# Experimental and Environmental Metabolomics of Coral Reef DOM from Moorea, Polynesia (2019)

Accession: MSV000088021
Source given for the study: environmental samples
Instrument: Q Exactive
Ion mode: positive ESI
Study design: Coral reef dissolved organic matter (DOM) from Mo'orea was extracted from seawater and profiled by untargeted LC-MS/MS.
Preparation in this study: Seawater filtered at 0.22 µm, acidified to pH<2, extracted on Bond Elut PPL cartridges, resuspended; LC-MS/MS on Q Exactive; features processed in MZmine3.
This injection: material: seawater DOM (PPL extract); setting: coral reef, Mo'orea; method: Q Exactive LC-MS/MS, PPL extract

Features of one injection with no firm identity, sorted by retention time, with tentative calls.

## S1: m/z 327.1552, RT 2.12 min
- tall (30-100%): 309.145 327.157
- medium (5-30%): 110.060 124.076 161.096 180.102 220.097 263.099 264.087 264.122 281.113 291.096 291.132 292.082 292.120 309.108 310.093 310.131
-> Mass differences fit H2O to 309.145, C2H6O to 281.113, C8H13NO5 to 124.076. Small ions: 124.076 C7H10NO+, 110.060 C6H8NO+. No confident formula. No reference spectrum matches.

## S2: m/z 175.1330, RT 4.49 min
- tall (30-100%): 75.044 [C3H7O2+] 97.065 [C6H9O+ loss of C3H10O2] 115.075 [C6H11O2+ loss of C3H8O] 117.091 [C6H13O2+ loss of C3H6O]
- medium (5-30%): 79.055 [C6H7+ loss of C3H12O3] 81.070 [C6H9+ loss of C3H10O3] 87.081 [C5H11O+ loss of C4H8O2] 91.054 [C7H7+ loss of C2H12O3] 99.081 [C6H11O+ loss of C3H8O2] 105.070 [C8H9+ loss of CH10O3] 119.086 129.070 131.086 133.065 133.101 147.081 147.117 157.101
-> Ion C9H19O3+, likely [M+H]+ of C9H18O3; structure open. (p = 0.86)

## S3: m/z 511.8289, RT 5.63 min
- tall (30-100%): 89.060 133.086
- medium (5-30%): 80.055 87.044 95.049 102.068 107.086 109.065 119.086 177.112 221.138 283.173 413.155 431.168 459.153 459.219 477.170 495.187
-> Small ions: 133.086 C6H13O3+, 119.086 C9H11+, 109.065 C7H9O+, 107.086 C8H11+, 95.049 C6H7O+, 89.060 C4H9O2+, 87.044 C4H7O2+. No confident formula. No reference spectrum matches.

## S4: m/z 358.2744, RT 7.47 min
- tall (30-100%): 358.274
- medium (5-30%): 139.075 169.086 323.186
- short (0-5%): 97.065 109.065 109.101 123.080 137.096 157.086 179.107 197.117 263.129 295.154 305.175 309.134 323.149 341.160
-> Small ions: 157.086 C8H13O3+, 137.096 C9H13O+, 123.080 C8H11O+, 109.101 C8H13+, 109.065 C7H9O+, 97.065 C6H9O+. No confident formula. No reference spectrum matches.

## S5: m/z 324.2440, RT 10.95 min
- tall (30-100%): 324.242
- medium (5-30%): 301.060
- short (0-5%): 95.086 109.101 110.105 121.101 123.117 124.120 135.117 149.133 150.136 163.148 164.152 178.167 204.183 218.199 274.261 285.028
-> Small ions: 163.148 C12H19+, 149.133 C11H17+, 135.117 C10H15+, 123.117 C9H15+, 121.101 C9H13+, 109.101 C8H13+, 95.086 C7H11+. No confident formula. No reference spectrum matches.
